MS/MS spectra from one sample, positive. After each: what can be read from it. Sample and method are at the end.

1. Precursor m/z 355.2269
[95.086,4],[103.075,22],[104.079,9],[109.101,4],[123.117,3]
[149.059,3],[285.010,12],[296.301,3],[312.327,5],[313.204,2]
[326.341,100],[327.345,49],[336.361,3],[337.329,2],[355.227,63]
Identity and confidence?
Best ion formula, uncertain: C23H31O3+. A better scan would help confirm this. Elutes at 1617 s.

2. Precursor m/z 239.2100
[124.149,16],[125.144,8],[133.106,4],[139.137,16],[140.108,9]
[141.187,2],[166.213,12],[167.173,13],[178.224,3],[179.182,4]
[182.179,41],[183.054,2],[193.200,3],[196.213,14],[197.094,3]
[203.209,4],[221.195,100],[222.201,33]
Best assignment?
Composition C14H27N2O+; not identified further. A better scan would help confirm this. Much of the strong signal is not assigned to this ion. Elutes at 1623 s.

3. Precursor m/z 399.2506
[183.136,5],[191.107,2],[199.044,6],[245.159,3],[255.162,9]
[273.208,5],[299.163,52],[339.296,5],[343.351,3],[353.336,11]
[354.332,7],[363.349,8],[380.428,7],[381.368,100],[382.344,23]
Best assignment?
Best ion formula, uncertain: C18H40O7P+. A better scan would help confirm this. Much of the strong signal is not assigned to this ion. Elutes at 1628 s.

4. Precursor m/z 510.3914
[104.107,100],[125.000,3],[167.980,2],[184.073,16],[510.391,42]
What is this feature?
Probably LPC O-18:0, C26H56NO6P, as [M+H]+. Estimated probability 0.75. Elutes at 1634 s.
Annotated peaks: m/z 510.391 C26H57NO6P+ (precursor) | m/z 184.073 C5H15NO4P+ | m/z 104.107 C5H14NO+

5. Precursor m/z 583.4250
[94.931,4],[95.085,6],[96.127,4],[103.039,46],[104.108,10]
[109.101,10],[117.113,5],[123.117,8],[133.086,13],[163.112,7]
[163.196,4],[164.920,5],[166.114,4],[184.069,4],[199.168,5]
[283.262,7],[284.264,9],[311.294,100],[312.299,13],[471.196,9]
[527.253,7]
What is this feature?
Fragments with one fitting formula: 123.117 C9H15+, 109.101 C8H13+, 104.108 C5H14NO+, 103.039 C4H7O3+, 95.085 C7H11+. Elutes at 1635 s.

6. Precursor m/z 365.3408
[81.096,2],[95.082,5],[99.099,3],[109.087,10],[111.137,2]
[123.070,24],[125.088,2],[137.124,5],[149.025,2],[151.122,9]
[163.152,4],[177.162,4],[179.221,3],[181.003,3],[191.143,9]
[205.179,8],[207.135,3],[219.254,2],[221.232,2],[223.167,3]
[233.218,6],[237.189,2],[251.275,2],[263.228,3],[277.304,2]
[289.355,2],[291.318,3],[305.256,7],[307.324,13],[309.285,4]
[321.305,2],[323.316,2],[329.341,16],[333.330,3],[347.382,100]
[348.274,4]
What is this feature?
Composition C24H45O2+; not identified further. A better scan would help confirm this. Much of the strong signal is not assigned to this ion. Elutes at 1638 s.

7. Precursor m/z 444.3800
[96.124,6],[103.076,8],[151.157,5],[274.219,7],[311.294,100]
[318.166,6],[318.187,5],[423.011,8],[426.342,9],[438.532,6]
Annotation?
Fragments with one fitting formula: 103.076 C5H11O2+. Tentative formulas, best first: C29H50NO2+ 0.21. Elutes at 1642 s.

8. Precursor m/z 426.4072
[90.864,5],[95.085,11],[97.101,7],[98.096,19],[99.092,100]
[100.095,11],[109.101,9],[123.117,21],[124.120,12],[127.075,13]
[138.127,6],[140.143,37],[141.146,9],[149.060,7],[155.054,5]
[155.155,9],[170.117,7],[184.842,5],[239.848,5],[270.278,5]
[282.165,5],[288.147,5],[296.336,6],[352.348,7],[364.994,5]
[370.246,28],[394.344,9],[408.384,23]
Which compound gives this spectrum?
Fragments with one fitting formula: 155.155 C9H19N2+, 140.143 C9H18N+, 138.127 C9H16N+, 123.117 C9H15+, 109.101 C8H13+, 99.092 C5H11N2+, 98.096 C6H12N+, 97.101 C7H13+, 95.085 C7H11+. Elutes at 1646 s.

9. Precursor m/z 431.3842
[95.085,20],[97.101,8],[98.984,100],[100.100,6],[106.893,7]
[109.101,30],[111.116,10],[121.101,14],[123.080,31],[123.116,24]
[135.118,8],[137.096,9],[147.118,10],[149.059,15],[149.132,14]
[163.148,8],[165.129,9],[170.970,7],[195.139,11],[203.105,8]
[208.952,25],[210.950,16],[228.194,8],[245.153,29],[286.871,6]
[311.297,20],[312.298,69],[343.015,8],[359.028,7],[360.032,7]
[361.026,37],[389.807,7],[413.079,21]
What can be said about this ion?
Fragments with one fitting formula: 163.148 C12H19+, 149.132 C11H17+, 147.118 C11H15+, 135.118 C10H15+, 123.116 C9H15+, 121.101 C9H13+, 111.116 C8H15+, 109.101 C8H13+, 97.101 C7H13+, 95.085 C7H11+. Elutes at 1650 s.

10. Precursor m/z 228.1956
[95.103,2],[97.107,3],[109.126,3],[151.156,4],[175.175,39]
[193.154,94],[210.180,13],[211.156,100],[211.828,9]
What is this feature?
Composition C13H26NO2+; not identified further. A better scan would help confirm this. Much of the strong signal is not assigned to this ion. Elutes at 1654 s.

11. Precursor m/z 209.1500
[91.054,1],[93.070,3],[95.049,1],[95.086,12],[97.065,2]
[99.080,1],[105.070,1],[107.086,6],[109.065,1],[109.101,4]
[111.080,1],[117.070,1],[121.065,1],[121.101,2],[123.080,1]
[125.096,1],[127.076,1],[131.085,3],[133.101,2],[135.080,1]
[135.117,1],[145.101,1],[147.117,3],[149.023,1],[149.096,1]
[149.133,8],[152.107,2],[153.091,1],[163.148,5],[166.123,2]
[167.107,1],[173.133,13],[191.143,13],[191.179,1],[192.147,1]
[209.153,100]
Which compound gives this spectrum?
No annotation. Elutes at 1657 s.

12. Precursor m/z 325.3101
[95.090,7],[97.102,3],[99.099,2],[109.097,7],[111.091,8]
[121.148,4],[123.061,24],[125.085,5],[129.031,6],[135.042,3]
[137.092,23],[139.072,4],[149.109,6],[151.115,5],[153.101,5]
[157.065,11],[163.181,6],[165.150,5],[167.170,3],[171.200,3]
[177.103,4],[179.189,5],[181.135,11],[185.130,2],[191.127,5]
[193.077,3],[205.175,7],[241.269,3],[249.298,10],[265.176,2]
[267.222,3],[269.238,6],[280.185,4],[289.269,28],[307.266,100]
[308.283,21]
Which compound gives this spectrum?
Composition C21H41O2+; not identified further. A better scan would help confirm this. Much of the strong signal is not assigned to this ion. Elutes at 1676 s.

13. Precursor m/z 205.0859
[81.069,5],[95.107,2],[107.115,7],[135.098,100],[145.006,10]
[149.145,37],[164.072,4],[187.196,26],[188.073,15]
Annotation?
Composition C12H13O3+; not identified further. A better scan would help confirm this. Much of the strong signal is not assigned to this ion. Elutes at 1682 s.

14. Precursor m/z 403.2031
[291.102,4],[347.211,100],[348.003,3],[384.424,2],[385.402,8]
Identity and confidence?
Best ion formula, uncertain: C23H32O4P+. A better scan would help confirm this. Elutes at 1682 s.

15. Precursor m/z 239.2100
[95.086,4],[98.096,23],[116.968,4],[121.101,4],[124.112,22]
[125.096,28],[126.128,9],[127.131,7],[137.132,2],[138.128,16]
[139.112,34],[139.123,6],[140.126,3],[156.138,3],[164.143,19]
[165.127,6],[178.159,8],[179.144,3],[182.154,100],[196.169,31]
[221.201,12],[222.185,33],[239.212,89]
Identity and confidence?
Likely formula C14H26N2O ([M+H]+, ion C14H27N2O+). Estimated probability 0.71. Elutes at 1688 s.
Annotated peaks: m/z 239.212 C14H27N2O+ (precursor) | m/z 222.185 C14H24NO+ (NH3 lost) | m/z 221.201 C14H25N2+ (H2O lost) | m/z 196.169 C12H22NO+ (C2H5N lost) | m/z 182.154 C11H20NO+ (C3H7N lost) | m/z 178.159 C12H20N+ (C2H7NO lost) | m/z 165.127 C11H17O+ (C3H10N2 lost) | m/z 164.143 C11H18N+ (C3H9NO lost) | m/z 139.123 C8H15N2+ | m/z 139.112 C9H15O+ | m/z 138.128 C9H16N+ | m/z 126.128 C8H16N+ | m/z 125.096 C8H13O+ | m/z 124.112 C8H14N+ | m/z 121.101 C9H13+ | m/z 98.096 C6H12N+

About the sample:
Organism or sample type: Homo sapiens
Instrument: LTQ Orbitrap Velos
This injection: time: 0 h; method: lipidomics LC-MS/MS positive mode, HSS T3 column, LTQ Orbitrap Velos; treatment: icMERS-CoV infection; material: primary human airway epithelial cells
Project: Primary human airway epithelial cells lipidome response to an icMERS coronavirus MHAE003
